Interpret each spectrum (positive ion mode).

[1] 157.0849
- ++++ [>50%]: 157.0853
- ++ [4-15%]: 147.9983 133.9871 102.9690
Tentative composition C8H13O3+. A better scan would help confirm this. RT = 3.1 min

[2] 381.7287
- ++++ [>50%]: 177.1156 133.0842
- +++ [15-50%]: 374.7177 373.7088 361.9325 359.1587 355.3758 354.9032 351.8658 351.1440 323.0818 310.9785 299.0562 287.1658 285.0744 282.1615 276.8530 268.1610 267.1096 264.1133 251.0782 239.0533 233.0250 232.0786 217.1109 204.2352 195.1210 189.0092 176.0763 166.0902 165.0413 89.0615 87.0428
By mass alone: 89.0615 C4H9O2+, 87.0428 C4H7O2+. Commonly read as 89.0615 (polyethylene glycol unit), though other structures fit. RT = 3.2 min

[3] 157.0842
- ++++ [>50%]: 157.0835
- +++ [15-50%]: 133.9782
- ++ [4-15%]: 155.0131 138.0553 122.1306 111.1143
Tentative composition C6H14NaO3+. Another ion of the same compound would help confirm this. RT = 3.2 min

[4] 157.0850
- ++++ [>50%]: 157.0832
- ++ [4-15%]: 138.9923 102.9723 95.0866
Likely inorganic or metal-containing ion. A better scan would help confirm this. RT = 3.3 min

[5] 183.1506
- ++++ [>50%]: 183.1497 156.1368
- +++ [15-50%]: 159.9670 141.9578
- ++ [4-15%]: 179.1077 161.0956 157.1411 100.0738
C10H19N2O+; most likely C10H18N2O as [M+H]+. No structure assigned. A better scan would help confirm this. RT = 3.3 min.
Peak formulas, by exact mass: 156.1368 C9H18NO+ (loss of HCN) | 183.1497 precursor

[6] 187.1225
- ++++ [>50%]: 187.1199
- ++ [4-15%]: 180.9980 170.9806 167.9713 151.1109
Tentative composition C10H16N2Na+. Another ion of the same compound would help confirm this. RT = 4.3 min

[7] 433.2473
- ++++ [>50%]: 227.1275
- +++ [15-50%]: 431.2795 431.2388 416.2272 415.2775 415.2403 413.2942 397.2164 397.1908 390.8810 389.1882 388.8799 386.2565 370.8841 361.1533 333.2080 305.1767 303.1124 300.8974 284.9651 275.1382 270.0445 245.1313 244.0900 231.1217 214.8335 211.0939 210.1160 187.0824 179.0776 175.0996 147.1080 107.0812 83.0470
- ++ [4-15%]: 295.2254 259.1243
Tentative composition C21H37O9+. A better scan would help confirm this. Some main peaks are unassigned, so the spectrum may be mixed. RT = 4.3 min

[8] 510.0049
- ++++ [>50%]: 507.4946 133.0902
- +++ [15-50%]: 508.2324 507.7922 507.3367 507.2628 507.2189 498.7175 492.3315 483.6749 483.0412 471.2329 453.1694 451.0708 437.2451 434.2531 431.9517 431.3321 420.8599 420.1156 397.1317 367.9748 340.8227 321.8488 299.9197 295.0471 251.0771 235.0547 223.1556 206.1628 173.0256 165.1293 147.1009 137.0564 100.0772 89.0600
By mass alone: 165.1293 C11H17O+, 89.0600 C4H9O2+. Commonly read as 89.0600 (polyethylene glycol unit), though other structures fit. RT = 4.4 min

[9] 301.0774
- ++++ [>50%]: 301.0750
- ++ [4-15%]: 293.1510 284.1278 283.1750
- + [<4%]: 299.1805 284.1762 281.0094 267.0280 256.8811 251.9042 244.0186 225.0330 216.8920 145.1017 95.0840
Tentative composition C18H15NaOP+. Another ion of the same compound would help confirm this. RT = 4.5 min

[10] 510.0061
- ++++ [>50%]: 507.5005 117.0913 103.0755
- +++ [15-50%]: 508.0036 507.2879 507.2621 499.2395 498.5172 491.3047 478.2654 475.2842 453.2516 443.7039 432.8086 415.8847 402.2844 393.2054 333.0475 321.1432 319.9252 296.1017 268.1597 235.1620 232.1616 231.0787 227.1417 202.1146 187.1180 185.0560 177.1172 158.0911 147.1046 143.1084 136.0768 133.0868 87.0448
By mass alone: 143.1084 C8H15O2+, 87.0448 C4H7O2+. RT = 4.5 min

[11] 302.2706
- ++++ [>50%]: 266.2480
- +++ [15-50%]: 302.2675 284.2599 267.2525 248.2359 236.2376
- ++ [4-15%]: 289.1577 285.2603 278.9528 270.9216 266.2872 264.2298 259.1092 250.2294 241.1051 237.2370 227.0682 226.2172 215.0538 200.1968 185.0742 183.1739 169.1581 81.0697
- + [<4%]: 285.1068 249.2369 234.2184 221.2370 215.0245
A weak lead: SPB 17:1;O3, C17H35NO3, [M+H]+. RT = 4.5 min.
Peak formulas, by exact mass: 81.0697 C6H9+ | 169.1581 C11H21O+ | 183.1739 C12H23O+ | 226.2172 C14H28NO+ (loss of C3H8O2) | 236.2376 C16H30N+ (loss of CH6O3) | 248.2359 C17H30N+ (loss of 3 H2O) | 266.2480 C17H32NO+ (loss of 2 H2O) | 284.2599 C17H34NO2+ (loss of H2O) | 302.2675 precursor

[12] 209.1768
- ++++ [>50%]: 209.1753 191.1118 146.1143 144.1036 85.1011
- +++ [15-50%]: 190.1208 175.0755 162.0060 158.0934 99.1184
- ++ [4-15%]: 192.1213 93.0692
No annotation. RT = 4.6 min

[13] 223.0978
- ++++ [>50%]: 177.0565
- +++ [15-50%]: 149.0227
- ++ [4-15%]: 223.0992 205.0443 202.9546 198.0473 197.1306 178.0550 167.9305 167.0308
[M+H]+ of C12H14O4, probably Diethyl phthalate, CCOC(=O)c1ccccc1C(=O)OCC. A better scan would help confirm this. RT = 4.7 min.
Ranked candidates for C12H14O4 [M+H]+: Diethyl phthalate, CCOC(=O)c1ccccc1C(=O)OCC, p=0.89 | not listed, p=0.11
Peak formulas, by exact mass: 149.0227 C8H5O3+ (loss of C4H10O) | 177.0565 C10H9O3+ (loss of C2H6O) | 223.0992 precursor

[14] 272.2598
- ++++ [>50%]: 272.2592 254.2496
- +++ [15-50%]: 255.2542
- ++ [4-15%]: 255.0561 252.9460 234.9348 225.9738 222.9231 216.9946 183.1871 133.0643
Tentative composition C16H34NO2+. RT = 4.9 min.
Ranked candidates for C16H33NO2 [M+H]+: 3-dehydrohexadecasphinganine, CCCCCCCCCCCCCC(=O)C(N)CO, p=0.17 | not listed, p=0.83
Peak formulas, by exact mass: 254.2496 C16H32NO+ (loss of H2O) | 272.2592 precursor

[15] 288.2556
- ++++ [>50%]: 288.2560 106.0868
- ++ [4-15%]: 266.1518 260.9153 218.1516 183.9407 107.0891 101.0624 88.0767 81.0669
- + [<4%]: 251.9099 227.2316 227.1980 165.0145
Tentatively Lauryl diethanolamide, CCCCCCCCCCCC(=O)N(CCO)CCO or a related isomer (C16H33NO3, [M+H]+). Class: Fatty Acyls. A better scan would help confirm this. RT = 5.2 min.
Ranked candidates for C16H33NO3 [M+H]+: Lauryl diethanolamide, CCCCCCCCCCCC(=O)N(CCO)CCO, p=0.31 | not listed, p=0.69
Peak formulas, by exact mass: 88.0767 C4H10NO+ | 106.0868 C4H12NO2+ | 288.2560 precursor

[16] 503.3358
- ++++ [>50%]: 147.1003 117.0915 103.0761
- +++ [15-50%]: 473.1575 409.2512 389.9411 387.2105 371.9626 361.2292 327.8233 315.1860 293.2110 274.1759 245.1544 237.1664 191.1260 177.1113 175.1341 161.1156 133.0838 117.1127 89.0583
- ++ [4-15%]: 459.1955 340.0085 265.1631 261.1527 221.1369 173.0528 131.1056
Tentative composition C30H47O6+. This spectrum alone may not be enough to confirm it. RT = 5.6 min.
Ranked candidates for C30H46O6 [M+H]+: CC1(C)CCC2(C(=O)O)CCC3(C)C(=CCC4C(C)(CC(=O)O)C(C(C)(C)C(=O)O)CCC43C)C2C1, p=0.08 | Medicagenic acid, CC1(C)CCC2(C(=O)O)CCC3(C)C(=CCC4C5(C)CC(O)C(O)C(C)(C(=O)O)C5CCC43C)C2C1, p=0.04 | not listed, p=0.88
Peak formulas, by exact mass: 103.0761 C5H11O2+ | 117.0915 C6H13O2+ | 131.1056 C7H15O2+ | 147.1003 C7H15O3+ | 161.1156 C8H17O3+ | 175.1341 C9H19O3+ | 191.1260 C9H19O4+ | 237.1664 C18H21+ | 245.1544 C16H21O2+ | 265.1631 C12H25O6+ | 293.2110 C18H29O3+

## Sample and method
Organism: Homo sapiens
Acquired on: maXis
Sample: clinical group: healthy; extract: ethanol-water 1:1; method: C18 reverse phase, ESI positive, maXis; material: facial skin swab
Title: Shiseido skin samples
Repository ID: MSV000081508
